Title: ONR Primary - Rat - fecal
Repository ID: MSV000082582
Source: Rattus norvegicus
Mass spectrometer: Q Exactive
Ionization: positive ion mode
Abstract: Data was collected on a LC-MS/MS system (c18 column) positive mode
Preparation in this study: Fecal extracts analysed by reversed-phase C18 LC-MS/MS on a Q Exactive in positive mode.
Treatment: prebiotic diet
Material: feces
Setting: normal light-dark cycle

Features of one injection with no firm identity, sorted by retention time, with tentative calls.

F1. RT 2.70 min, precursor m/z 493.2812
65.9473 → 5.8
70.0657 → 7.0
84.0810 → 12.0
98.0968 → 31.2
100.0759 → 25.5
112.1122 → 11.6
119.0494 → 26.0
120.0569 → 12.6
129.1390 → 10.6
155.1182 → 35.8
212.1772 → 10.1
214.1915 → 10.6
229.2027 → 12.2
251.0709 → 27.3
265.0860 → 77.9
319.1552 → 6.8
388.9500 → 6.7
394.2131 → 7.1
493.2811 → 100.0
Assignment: Tentatively O=C1C2c3cc(ccc3OC2c2ccc(O)cc2)C2CC(O)=NCCCN1CCCCNCCCN2 or a related isomer (C28H36N4O4, [M+H]+).
Structure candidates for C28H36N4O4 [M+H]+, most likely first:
  O=C1C2c3cc(ccc3OC2c2ccc(O)cc2)C2CC(O)=NCCCN1CCCCNCCCN2 (35%)
  O=C1CC2NCCCNCCCCN(CCCN1)C(=O)C=Cc1ccc(O)c(c1)Oc1ccc2cc1 (12%)
  O=C1CC2NCCCNCCCCN(CCCN1)C(=O)C1c3c(cccc32)OC1c1ccc(O)cc1 (11%)
  O=C1CC2NCCCCNCCCN(CCCN1)C(=O)C1c3cc2ccc3OC1c1ccc(O)cc1 (6%)
  not listed (36%)
Annotated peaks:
  493.2811 C28H37N4O4+ precursor
  394.2131 C23H28N3O3+ loss of C5H9NO
  319.1552 C19H19N4O+ loss of C9H18O3
  265.0860 C17H13O3+
  251.0709 C16H11O3+
  229.2027 C11H25N4O+
  214.1915 C11H24N3O+
  155.1182 C8H15N2O+
  129.1390 C7H17N2+
  120.0569 C8H8O+•
  119.0494 C8H7O+
  112.1122 C7H14N+
  100.0759 C5H10NO+
  98.0968 C6H12N+
  84.0810 C5H10N+
  70.0657 C4H8N+

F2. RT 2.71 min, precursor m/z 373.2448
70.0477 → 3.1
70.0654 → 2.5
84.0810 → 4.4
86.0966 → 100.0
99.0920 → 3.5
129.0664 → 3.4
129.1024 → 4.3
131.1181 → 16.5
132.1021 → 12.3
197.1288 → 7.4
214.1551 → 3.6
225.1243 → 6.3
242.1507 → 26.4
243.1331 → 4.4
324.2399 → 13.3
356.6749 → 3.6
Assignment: Tentatively Gln-Leu-Ile, CCC(C)C(NC(=O)C(CC(C)C)NC(=O)C(N)CCC(N)=O)C(=O)O or a related isomer (C17H32N4O5, [M+H]+).
Annotated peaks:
  242.1507 C11H20N3O3+ loss of C6H13NO2
  225.1243 C11H17N2O3+ loss of C6H16N2O2
  197.1288 C10H17N2O2+ loss of C7H16N2O3
  132.1021 C6H14NO2+
  131.1181 C6H15N2O+
  129.1024 C6H13N2O+
  86.0966 C5H12N+
  84.0810 C5H10N+

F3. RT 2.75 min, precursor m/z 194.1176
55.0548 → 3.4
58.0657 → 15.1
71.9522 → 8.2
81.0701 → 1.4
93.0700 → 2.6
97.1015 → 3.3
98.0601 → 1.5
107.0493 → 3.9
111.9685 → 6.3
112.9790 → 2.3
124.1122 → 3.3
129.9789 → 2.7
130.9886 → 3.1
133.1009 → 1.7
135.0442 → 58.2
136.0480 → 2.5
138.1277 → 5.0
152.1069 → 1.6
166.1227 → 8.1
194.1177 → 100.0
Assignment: Tentatively (4-carboxyphenyl)methyl-trimethylazanium, C[N+](C)(C)Cc1ccc(C(=O)O)cc1 or a related isomer (C11H16NO2, [M]+).
Structure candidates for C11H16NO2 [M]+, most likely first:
  (4-carboxyphenyl)methyl-trimethylazanium, C[N+](C)(C)Cc1ccc(C(=O)O)cc1 (29%)
  (3-carboxyphenyl)methyl-trimethylazanium, C[N+](C)(C)Cc1cccc(C(=O)O)c1 (3%)
  not listed (68%)
Annotated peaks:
  194.1177 C11H16NO2+ precursor
  166.1227 C10H16NO+ loss of CO
  138.1277 C9H16N+ loss of C2O2
  135.0442 C8H7O2+ loss of C3H9N
  124.1122 C8H14N+ loss of C3H2O2
  107.0493 C7H7O+ loss of C4H9NO
  97.1015 C7H13+ loss of C4H3NO2
  93.0700 C7H9+ loss of C4H7NO2
  58.0657 C3H8N+ loss of C8H8O2
  55.0548 C4H7+ loss of C7H9NO2

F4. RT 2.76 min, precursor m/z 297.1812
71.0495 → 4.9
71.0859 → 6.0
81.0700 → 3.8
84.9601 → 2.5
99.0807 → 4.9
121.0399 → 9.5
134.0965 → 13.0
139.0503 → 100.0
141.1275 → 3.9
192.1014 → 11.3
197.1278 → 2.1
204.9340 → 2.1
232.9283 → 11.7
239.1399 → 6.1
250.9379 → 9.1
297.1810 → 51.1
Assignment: Ion formula probably C15H25N2O4+. The call may need more than this one scan.
Annotated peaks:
  297.1810 C15H25N2O4+ precursor
  239.1399 C12H19N2O3+ loss of C3H6O
  192.1014 C11H14NO2+ loss of C4H11NO2
  139.0503 C6H7N2O2+ loss of C9H18O2
  134.0965 C9H12N+ loss of C6H13NO4
  121.0399 C6H5N2O+ loss of C9H20O3
  99.0807 C6H11O+ loss of C9H14N2O3
  71.0859 C5H11+
  71.0495 C4H7O+

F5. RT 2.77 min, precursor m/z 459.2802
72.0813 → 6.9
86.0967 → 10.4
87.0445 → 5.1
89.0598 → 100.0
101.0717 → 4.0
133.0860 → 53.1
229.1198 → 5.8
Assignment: Low-mass fragments fit 133.0860 C6H13O3+, 89.0598 C4H9O2+, 87.0445 C4H7O2+, 86.0967 C5H12N+, 72.0813 C4H10N+.

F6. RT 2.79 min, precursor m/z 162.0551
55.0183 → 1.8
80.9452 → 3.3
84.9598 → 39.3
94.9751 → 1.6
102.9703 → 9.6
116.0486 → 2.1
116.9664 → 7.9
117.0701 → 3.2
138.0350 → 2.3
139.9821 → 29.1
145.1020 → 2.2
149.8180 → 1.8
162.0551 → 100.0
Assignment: Likely magnesium adduct ion: MgC3H12N3OS+.

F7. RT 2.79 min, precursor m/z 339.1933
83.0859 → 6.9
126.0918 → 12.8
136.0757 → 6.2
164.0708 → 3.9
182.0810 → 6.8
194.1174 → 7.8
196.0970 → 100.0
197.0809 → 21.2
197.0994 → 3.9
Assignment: Low-mass fragments fit 136.0757 C8H10NO+, 126.0918 C7H12NO+, 83.0859 C6H11+.

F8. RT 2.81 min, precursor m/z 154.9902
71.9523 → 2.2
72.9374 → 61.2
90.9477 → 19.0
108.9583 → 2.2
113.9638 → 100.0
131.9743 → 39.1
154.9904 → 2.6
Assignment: Likely inorganic or metal-containing ion.

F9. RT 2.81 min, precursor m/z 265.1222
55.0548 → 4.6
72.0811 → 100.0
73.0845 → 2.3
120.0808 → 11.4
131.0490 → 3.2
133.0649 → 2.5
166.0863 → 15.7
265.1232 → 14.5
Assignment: Low-mass fragments fit 120.0808 C8H10N+, 72.0811 C4H10N+. Ranked ion formulas (unconfirmed): C10H21N2O4S+, score 0.19.

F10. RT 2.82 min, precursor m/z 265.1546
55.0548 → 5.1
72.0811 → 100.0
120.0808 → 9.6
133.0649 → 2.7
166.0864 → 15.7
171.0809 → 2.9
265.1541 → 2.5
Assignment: Likely Valylphenylalanine, CC(C)C(N)C(=O)NC(Cc1ccccc1)C(=O)O or a close isomer (C14H20N2O3, [M+H]+). Likely class: Carboxylic acids and derivatives.
Structure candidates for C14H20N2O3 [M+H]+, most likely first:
  Valylphenylalanine, CC(C)C(N)C(=O)NC(Cc1ccccc1)C(=O)O (38%)
  not listed (62%)
Annotated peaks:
  265.1541 C14H21N2O3+ precursor
  166.0864 C9H12NO2+ loss of C5H9NO
  120.0808 C8H10N+ loss of C6H11NO3
  72.0811 C4H10N+ loss of C10H11NO3
  55.0548 C4H7+

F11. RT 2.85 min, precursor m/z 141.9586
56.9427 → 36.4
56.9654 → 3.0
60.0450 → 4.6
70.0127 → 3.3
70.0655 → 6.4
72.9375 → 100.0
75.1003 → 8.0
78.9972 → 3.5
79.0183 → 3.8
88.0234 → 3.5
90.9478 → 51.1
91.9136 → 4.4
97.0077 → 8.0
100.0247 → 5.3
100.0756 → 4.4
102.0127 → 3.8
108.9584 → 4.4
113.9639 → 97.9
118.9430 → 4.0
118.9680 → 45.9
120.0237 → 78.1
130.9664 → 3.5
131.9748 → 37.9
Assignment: Likely inorganic or metal-containing ion.

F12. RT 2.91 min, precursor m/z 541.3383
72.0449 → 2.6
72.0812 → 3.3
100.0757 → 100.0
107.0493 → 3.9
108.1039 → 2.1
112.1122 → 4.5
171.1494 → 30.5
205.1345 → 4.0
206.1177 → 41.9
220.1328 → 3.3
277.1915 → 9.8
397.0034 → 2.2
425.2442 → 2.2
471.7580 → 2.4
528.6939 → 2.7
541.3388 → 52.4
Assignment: Ion formula probably C30H45N4O5+. Likely class: Phenols.
Annotated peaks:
  541.3388 C30H45N4O5+ precursor
  277.1915 C16H25N2O2+
  206.1177 C12H16NO2+
  171.1494 C9H19N2O+
  112.1122 C7H14N+
  100.0757 C5H10NO+

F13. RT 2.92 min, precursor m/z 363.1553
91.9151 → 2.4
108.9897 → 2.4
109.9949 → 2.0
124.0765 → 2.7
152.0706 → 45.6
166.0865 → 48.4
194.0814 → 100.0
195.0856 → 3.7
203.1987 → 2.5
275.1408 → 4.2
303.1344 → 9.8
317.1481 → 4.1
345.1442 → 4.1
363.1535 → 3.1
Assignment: Ion formula probably C18H23N2O6+.
Annotated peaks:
  363.1535 C18H23N2O6+ precursor
  345.1442 C18H21N2O5+ loss of H2O
  303.1344 C16H19N2O4+ loss of C2H4O2
  194.0814 C10H12NO3+ loss of C8H11NO3
  166.0865 C9H12NO2+ loss of C9H11NO4
  152.0706 C8H10NO2+

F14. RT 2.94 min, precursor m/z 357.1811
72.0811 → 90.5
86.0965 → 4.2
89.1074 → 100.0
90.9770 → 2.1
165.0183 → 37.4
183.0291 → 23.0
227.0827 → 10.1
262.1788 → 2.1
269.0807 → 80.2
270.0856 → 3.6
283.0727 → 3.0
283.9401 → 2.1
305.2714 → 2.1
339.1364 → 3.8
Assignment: Ion formula probably C20H25N2O4+. This ion alone may not settle the call.
Annotated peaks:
  269.0807 C16H13O4+ loss of C4H12N2
  227.0827 C13H11N2O2+ loss of C7H14O2
  165.0183 C8H5O4+ loss of C12H20N2
  89.1074 C4H13N2+
  86.0965 C5H12N+
  72.0811 C4H10N+

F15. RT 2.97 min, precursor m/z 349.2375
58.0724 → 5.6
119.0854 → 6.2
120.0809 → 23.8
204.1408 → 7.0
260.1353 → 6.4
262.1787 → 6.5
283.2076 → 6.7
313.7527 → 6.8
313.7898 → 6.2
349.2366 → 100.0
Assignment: Low-mass fragments fit 120.0809 C8H10N+, 119.0854 C9H11+.
